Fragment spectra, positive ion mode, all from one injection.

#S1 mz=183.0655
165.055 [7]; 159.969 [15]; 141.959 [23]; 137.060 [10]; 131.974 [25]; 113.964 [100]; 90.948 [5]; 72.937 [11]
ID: Ion C9H11O4+, likely [M+H]+ of C9H10O4; structure open. Much of the strong signal is not assigned to this ion. RT 1.4 min.

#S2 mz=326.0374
326.037 [100] "precursor"; 309.028 [12]; 308.027 [73] "C11H10N5O2S2+ (H2O lost)"; 261.032 [42] "C10H7N5O2S+•"; 260.024 [17] "C10H6N5O2S+ (CH6OS lost)"; 250.046 [9]; 246.044 [23] "C10H8N5OS+ (CH4O2S lost)"; 233.037 [43] "C9H7N5OS+•"; 232.029 [26] "C9H6N5OS+ (C2H6O2S lost)"; 192.852 [7]; 187.221 [8]; 117.102 [11]; 106.960 [7]; 106.046 [7]; 65.025 [6]; 56.930 [6]; 56.927 [6]; 51.069 [6]
ID: Likely Urothion, CSc1c(C(O)CO)sc2nc3nc(N)[nH]c(=O)c3nc12 (C11H11N5O3S2, [M+H]+). (p = 0.73). RT 1.5 min.
Possible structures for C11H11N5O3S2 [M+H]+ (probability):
  Urothion, CSc1c(C(O)CO)sc2nc3nc(N)[nH]c(=O)c3nc12: 73%
  none of these: 27%

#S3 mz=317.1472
317.147 [100] "precursor"; 278.254 [3]; 254.994 [3]; 240.815 [3]; 202.088 [3]; 190.915 [3]; 187.108 [7] "C8H15N2O3+"; 176.133 [3]; 159.113 [25] "C7H15N2O2+"; 114.091 [4] "C6H12NO+"; 86.096 [3] "C5H12N+"; 75.908 [3]
ID: Best ion formula, uncertain: C15H22N2NaO4+. Another ion of the same compound would help confirm this. (p = 0.76). RT 2.0 min.

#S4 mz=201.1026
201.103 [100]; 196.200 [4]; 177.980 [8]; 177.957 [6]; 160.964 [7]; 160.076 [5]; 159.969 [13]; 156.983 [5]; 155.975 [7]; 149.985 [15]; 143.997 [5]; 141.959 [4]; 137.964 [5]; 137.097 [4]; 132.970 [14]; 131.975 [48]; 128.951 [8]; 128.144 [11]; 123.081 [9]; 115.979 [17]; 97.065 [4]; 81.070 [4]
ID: Fragments with one fitting formula: 137.097 C9H13O+, 123.081 C8H11O+, 97.065 C6H9O+, 81.070 C6H9+. No confident formula. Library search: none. RT 2.1 min.

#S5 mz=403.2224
403.222 [100] "precursor"; 301.960 [4]; 254.960 [4]; 226.143 [14] "C12H20NO3+"; 214.144 [14] "C11H20NO3+"; 191.090 [6]; 190.086 [37] "C11H12NO2+"; 162.091 [18] "C10H12NO+"; 148.031 [4]; 134.060 [8] "C8H8NO+"; 117.931 [4]; 110.097 [9] "C7H12N+"; 92.996 [3]; 91.889 [6]; 89.060 [4]; 87.044 [10] "C4H7O2+"; 86.096 [4] "C5H12N+"; 72.081 [6] "C4H10N+"
ID: Best ion formula, uncertain: C22H31N2O5+. (p = 0.78). RT 2.3 min.

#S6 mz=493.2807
493.281 [86] "precursor"; 464.254 [7] "C27H34N3O4+ (CH3N lost)"; 450.239 [6] "C26H32N3O4+ (C2H5N lost)"; 322.144 [9] "C20H20NO3+"; 266.089 [17]; 265.086 [100] "C17H13O3+"; 253.086 [7] "C16H13O3+"; 252.073 [6]; 251.070 [42] "C16H11O3+"; 229.202 [26] "C11H25N4O+"; 214.191 [17] "C11H24N3O+"; 212.176 [11] "C11H22N3O+"; 169.134 [5] "C9H17N2O+"; 155.118 [70] "C8H15N2O+"; 129.139 [15] "C7H17N2+"; 120.057 [19] "C8H8O+•"; 119.049 [30] "C8H7O+"; 113.071 [7] "C5H9N2O+"; 112.112 [23] "C7H14N+"; 100.076 [22] "C5H10NO+"; 98.096 [38] "C6H12N+"; 84.081 [13] "C5H10N+"
ID: Tentatively O=C1C2c3cc(ccc3OC2c2ccc(O)cc2)C2CC(O)=NCCCN1CCCCNCCCN2 or a related isomer (C28H36N4O4, [M+H]+). Likely class: 2-arylbenzofuran flavonoids. (p = 0.51). RT 2.5 min.
Possible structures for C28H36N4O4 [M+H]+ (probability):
  O=C1C2c3cc(ccc3OC2c2ccc(O)cc2)C2CC(O)=NCCCN1CCCCNCCCN2: 35%
  O=C1CC2NCCCNCCCCN(CCCN1)C(=O)C=Cc1ccc(O)c(c1)Oc1ccc2cc1: 12%
  O=C1CC2NCCCNCCCCN(CCCN1)C(=O)C1c3c(cccc32)OC1c1ccc(O)cc1: 11%
  O=C1CC2NCCCCNCCCN(CCCN1)C(=O)C1c3cc2ccc3OC1c1ccc(O)cc1: 6%
  none of these: 36%

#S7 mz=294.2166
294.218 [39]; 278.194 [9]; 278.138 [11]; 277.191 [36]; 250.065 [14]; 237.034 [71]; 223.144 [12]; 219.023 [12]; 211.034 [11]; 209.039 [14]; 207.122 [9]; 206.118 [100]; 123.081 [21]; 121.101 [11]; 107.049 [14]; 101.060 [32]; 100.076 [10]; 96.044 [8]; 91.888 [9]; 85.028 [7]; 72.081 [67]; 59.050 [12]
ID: Neutral losses: NH3 to 277.191. Fragments with one fitting formula: 123.081 C8H11O+, 121.101 C9H13+, 107.049 C7H7O+, 101.060 C5H9O2+, 100.076 C5H10NO+, 96.044 C5H6NO+, 85.028 C4H5O2+, 72.081 C4H10N+, 59.050 C3H7O+. No confident formula. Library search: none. RT 2.6 min.

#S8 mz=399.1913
399.192 [78] "precursor"; 381.180 [4]; 321.070 [9]; 270.132 [11]; 269.128 [60] "C16H17N2O2+"; 251.026 [6]; 233.016 [25]; 212.128 [27] "C11H18NO3+"; 212.038 [9]; 211.034 [100] "C8H7N2O5+"; 189.074 [4]; 188.071 [19] "C11H10NO2+"; 176.071 [12] "C10H10NO2+"; 160.076 [4] "C10H10NO+"; 150.055 [20] "C8H8NO2+"; 116.071 [8] "C5H10NO2+"; 111.044 [6] "C6H7O2+"; 110.096 [21] "C7H12N+"; 86.096 [9] "C5H12N+"; 72.081 [5] "C4H10N+"; 71.086 [4] "C5H11+"; 70.065 [14] "C4H8N+"
ID: Best ion formula, uncertain: C22H27N2O5+. (p = 0.57). RT 2.6 min.

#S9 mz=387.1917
387.191 [100] "precursor"; 369.180 [6] "C21H25N2O4+ (H2O lost)"; 357.185 [4]; 351.028 [6]; 343.202 [5] "C20H27N2O3+ (CO2 lost)"; 291.159 [4] "C17H23O4+ (C4H4N2O lost)"; 285.160 [7] "C17H21N2O2+"; 259.265 [4]; 245.164 [8] "C15H21N2O+"; 212.128 [6] "C11H18NO3+"; 185.172 [5]; 176.071 [22] "C10H10NO2+"; 160.076 [6] "C10H10NO+"; 133.086 [7]; 116.071 [6] "C5H10NO2+"; 110.096 [6] "C7H12N+"; 98.096 [13] "C6H12N+"; 91.890 [6]; 89.060 [6]; 86.097 [9] "C5H12N+"; 70.065 [7] "C4H8N+"; 56.050 [5] "C3H6N+"
ID: Ion C21H27N2O5+, likely [M+H]+ of C21H26N2O5; structure open. (p = 0.70). RT 2.7 min.

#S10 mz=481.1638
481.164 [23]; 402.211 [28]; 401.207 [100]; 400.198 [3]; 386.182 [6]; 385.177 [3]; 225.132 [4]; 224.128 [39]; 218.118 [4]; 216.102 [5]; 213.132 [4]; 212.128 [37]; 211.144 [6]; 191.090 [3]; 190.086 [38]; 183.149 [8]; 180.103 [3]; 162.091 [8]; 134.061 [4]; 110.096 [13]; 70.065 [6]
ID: Neutral losses: SO3 to 401.207. Fragments with one fitting formula: 110.096 C7H12N+, 70.065 C4H8N+. Formula candidates: C22H29N2O8S+ (87% of fragment height). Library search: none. RT 2.7 min.

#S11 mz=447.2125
447.212 [100] "precursor"; 415.186 [7] "C22H27N2O6+ (CH4O lost)"; 283.165 [13] "C14H23N2O4+"; 270.134 [5] "C13H20NO5+"; 266.138 [12] "C14H20NO4+"; 258.133 [10] "C12H20NO5+"; 254.158 [9]; 253.154 [39] "C13H21N2O3+"; 237.132 [6]; 236.128 [44] "C13H18NO3+"; 220.132 [5] "C13H18NO2+"; 191.090 [10]; 190.087 [73] "C11H12NO2+"; 165.055 [11] "C9H9O3+"; 154.058 [5]; 153.055 [40] "C8H9O3+"; 142.087 [9] "C7H12NO2+"; 124.076 [5] "C7H10NO+"; 123.044 [5] "C7H7O2+"; 72.081 [32] "C4H10N+"; 70.065 [9] "C4H8N+"; 56.050 [7] "C3H6N+"
ID: Best ion formula, uncertain: C23H31N2O7+. (p = 0.55). RT 2.8 min.

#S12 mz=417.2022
417.202 [68] "precursor"; 399.191 [10] "C22H27N2O5+ (H2O lost)"; 358.989 [6]; 306.802 [5]; 293.164 [6]; 275.791 [6]; 267.824 [5]; 226.144 [12] "C12H20NO3+"; 225.132 [14]; 224.128 [100] "C12H18NO3+"; 212.128 [15] "C11H18NO3+"; 192.102 [11] "C11H14NO2+"; 188.071 [8] "C11H10NO2+"; 181.927 [5]; 175.045 [6]; 166.123 [7] "C10H16NO+"; 124.112 [6] "C8H14N+"; 115.039 [5] "C5H7O3+"; 110.097 [17] "C7H12N+"; 86.096 [8] "C5H12N+"; 71.086 [7] "C5H11+"; 70.065 [15] "C4H8N+"
ID: Ion C22H29N2O6+, likely [M+H]+ of C22H28N2O6; structure open. (p = 0.78). RT 2.8 min.
Possible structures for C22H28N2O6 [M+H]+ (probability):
  CC(=O)c1ccccc1NC(=O)COC(=O)C1(CC(=O)N2CCOCC2)CCCC1: 19%
  none of these: 81%

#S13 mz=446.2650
402.210 [25]; 401.234 [3]; 401.207 [100] "C22H29N2O5+ (C2H7N lost)"; 254.158 [9]; 253.154 [66] "C13H21N2O3+"; 238.163 [9]; 238.144 [4]; 237.160 [66] "C13H21N2O2+"; 237.132 [16]; 236.128 [80] "C13H18NO3+"; 235.144 [5] "C13H19N2O2+"; 221.137 [14]; 220.133 [81] "C13H18NO2+"; 219.149 [5] "C13H19N2O+"; 190.086 [13] "C11H12NO2+"; 165.055 [8] "C9H9O3+"; 149.060 [5] "C9H9O2+"; 123.044 [15] "C7H7O2+"; 107.049 [16] "C7H7O+"; 72.081 [64] "C4H10N+"
ID: Best ion formula, uncertain: C24H36N3O5+. (p = 0.83). RT 2.8 min.

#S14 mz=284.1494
267.123 [9] "C14H19O5+ (NH3 lost)"; 250.116 [20]; 249.112 [100] "C14H17O4+ (H2O + NH3 lost)"; 232.105 [8]; 231.101 [62] "C14H15O3+ (2 H2O + NH3 lost)"; 207.102 [15] "C12H15O3+ (C2H7NO2 lost)"; 203.107 [14] "C13H15O2+ (CH7NO3 lost)"; 190.095 [6]; 190.058 [4]; 189.091 [41] "C12H13O2+ (C2H9NO3 lost)"; 189.055 [29] "C11H9O3+ (C3H13NO2 lost)"; 161.060 [4]; 147.044 [4]; 84.081 [3]; 55.018 [6] "C3H3O+"
ID: Best ion formula, uncertain: C14H22NO5+. (p = 0.86). RT 2.9 min.

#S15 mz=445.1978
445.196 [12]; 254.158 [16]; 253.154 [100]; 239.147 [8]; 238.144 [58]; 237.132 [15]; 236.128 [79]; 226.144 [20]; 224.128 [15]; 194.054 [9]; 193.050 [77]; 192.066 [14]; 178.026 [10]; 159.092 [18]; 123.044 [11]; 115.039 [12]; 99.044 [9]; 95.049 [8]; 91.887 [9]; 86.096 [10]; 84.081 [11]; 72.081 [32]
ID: Fragments with one fitting formula: 159.092 C10H11N2+, 123.044 C7H7O2+, 115.039 C5H7O3+, 99.044 C5H7O2+, 95.049 C6H7O+, 86.096 C5H12N+, 84.081 C5H10N+, 72.081 C4H10N+. Possible markers: 159.092 (tryptophan immonium). No confident formula. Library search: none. RT 2.9 min.

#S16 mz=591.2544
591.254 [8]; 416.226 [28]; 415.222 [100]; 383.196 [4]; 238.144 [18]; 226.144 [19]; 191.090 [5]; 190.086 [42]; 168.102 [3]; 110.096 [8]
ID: Neutral losses: C6H8O6 to 415.222. Fragments with one fitting formula: 110.096 C7H12N+. Formula candidates: C29H39N2O11+ (91% of fragment height). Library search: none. RT 3.0 min.

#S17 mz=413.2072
413.207 [84] "precursor"; 267.171 [9] "C14H23N2O3+"; 251.174 [8]; 250.177 [8]; 238.144 [39] "C13H20NO3+"; 236.128 [25] "C13H18NO3+"; 226.144 [23] "C12H20NO3+"; 225.131 [11]; 224.128 [33] "C12H18NO3+"; 216.102 [9] "C13H14NO2+"; 192.102 [10] "C11H14NO2+"; 190.087 [100] "C11H12NO2+"; 162.091 [28] "C10H12NO+"; 137.060 [7] "C8H9O2+"; 134.060 [24] "C8H8NO+"; 133.052 [9]; 116.071 [7] "C5H10NO2+"; 110.096 [13] "C7H12N+"; 108.081 [14] "C7H10N+"; 89.060 [13]; 86.097 [20] "C5H12N+"; 56.050 [9] "C3H6N+"
ID: Best ion formula, uncertain: C23H29N2O5+. (p = 0.57). RT 3.0 min.
Possible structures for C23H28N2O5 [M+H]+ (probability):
  C=CC1CN2CCC3(C(=O)Nc4cccc(OC)c43)C2CC1C(=COC)C(=O)CO: 4%
  C=CC1CN2CCC3(O)C(=Nc4cccc(OC)c43)C2CC1C(=COC)C(=O)OC: 4%
  C=CC1CN2CCC3(C(=O)Nc4cccc(OC)c43)C2CC1C(=COC)C(=O)OC: 3%
  none of these: 89%

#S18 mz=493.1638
493.164 [17] "precursor"; 415.223 [86]; 414.210 [27]; 413.207 [100] "C23H29N2O5+ (SO3 lost)"; 400.199 [6]; 258.074 [10]; 238.144 [27] "C13H20NO3+"; 237.132 [5]; 236.128 [24] "C13H18NO3+"; 226.144 [18] "C12H20NO3+"; 224.128 [28] "C12H18NO3+"; 216.102 [5] "C13H14NO2+"; 204.102 [7] "C12H14NO2+"; 192.102 [5] "C11H14NO2+"; 190.086 [67] "C11H12NO2+"; 169.086 [4] "C9H13O3+"; 162.091 [18] "C10H12NO+"; 134.060 [8] "C8H8NO+"; 115.039 [4] "C5H7O3+"; 110.097 [8] "C7H12N+"; 108.081 [11] "C7H10N+"; 56.050 [6] "C3H6N+"
ID: Best ion formula, uncertain: C23H29N2O8S+. (p = 0.57). RT 3.0 min.

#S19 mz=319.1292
304.118 [100]; 303.134 [74]; 302.102 [18] "C16H16NO5+ (NH3 lost)"; 301.155 [12]; 301.119 [24] "C16H17N2O4+ (H2O lost)"; 286.107 [9]; 285.123 [21]; 283.108 [12] "C16H15N2O3+ (2 H2O lost)"; 275.139 [10] "C15H19N2O3+ (CO2 lost)"; 259.144 [10]; 258.112 [45] "C15H16NO3+ (CH3NO2 lost)"; 257.128 [100] "C15H17N2O2+ (CH2O3 lost)"; 256.097 [13] "C15H14NO3+ (CH5NO2 lost)"; 255.113 [29] "C15H15N2O2+ (CH2O2 + H2O lost)"; 230.118 [7] "C14H16NO2+ (C2H3NO3 lost)"; 220.133 [12] "C13H18NO2+ (C3HNO3 lost)"; 196.097 [13] "C10H14NO3+"; 194.082 [19] "C10H12NO3+"; 166.086 [8] "C9H12NO2+"; 163.075 [14] "C10H11O2+"; 152.071 [12] "C8H10NO2+"; 97.065 [7] "C6H9O+"
ID: Best ion formula, uncertain: C16H19N2O5+. (p = 0.56). RT 3.1 min.

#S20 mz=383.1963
383.196 [100] "precursor"; 314.138 [4] "C18H20NO4+ (C4H7N lost)"; 236.128 [15] "C13H18NO3+"; 225.131 [3]; 224.128 [21] "C12H18NO3+"; 215.118 [2]; 210.113 [2]; 204.102 [3] "C12H14NO2+"; 192.102 [6] "C11H14NO2+"; 186.092 [5] "C12H12NO+"; 174.091 [4] "C11H12NO+"; 169.086 [3] "C9H13O3+"; 161.079 [7]; 160.076 [71] "C10H10NO+"; 149.060 [4] "C9H9O2+"; 109.065 [3]; 108.081 [8] "C7H10N+"; 82.065 [2]; 56.050 [4] "C3H6N+"
ID: Tentatively C=CC1CN2CCc3c([nH]c4cccc(O)c34)C2CC1C(=COC)C(=O)OC or a related isomer (C22H26N2O4, [M+H]+). Likely class: Corynanthean-type alkaloids. (p = 0.50). RT 3.1 min.
Possible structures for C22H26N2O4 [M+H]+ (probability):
  C=CC1CN2CCc3c([nH]c4cccc(O)c34)C2CC1C(=COC)C(=O)OC: 8%
  C=CC1CN2CCc3c([nH]c4cc(O)ccc34)C2CC1C(=COC)C(=O)OC: 3%
  none of these: 89%

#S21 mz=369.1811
369.181 [100] "precursor"; 308.965 [4]; 267.149 [5] "C17H19N2O+"; 215.127 [3]; 213.103 [7] "C13H13N2O+"; 160.076 [10] "C10H10NO+"; 149.831 [3]; 115.039 [3] "C5H7O3+"; 98.097 [3] "C6H12N+"; 90.100 [3]; 65.884 [3]; 62.025 [3]; 56.023 [3]; 52.900 [3]
ID: Best ion formula, uncertain: C21H25N2O4+. (p = 0.89). RT 3.1 min.
Possible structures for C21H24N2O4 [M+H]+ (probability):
  18,19-dehydrocorynoxinic acid B, C=CC1CN2CCC3(C(=O)Nc4ccccc43)C2CC1C(=COC)C(=O)O: 13%
  Mitraphylline, COC(=O)C1=COC(C)C2CN3CCC4(C(=O)Nc5ccccc54)C3CC12: 9%
  none of these: 78%

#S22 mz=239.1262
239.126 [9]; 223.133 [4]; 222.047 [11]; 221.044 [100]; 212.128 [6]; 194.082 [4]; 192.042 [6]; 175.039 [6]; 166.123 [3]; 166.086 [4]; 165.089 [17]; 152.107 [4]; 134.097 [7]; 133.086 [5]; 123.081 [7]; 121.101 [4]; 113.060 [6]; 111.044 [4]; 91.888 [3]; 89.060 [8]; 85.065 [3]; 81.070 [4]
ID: Fragments with one fitting formula: 134.097 C9H12N+, 123.081 C8H11O+, 113.060 C6H9O2+, 89.060 C4H9O2+. No confident formula. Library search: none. RT 3.1 min.

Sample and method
Species: Homo sapiens
MS platform: Q Exactive
Sample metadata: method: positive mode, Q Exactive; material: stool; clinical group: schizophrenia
Study: Schizophrenia and aging study
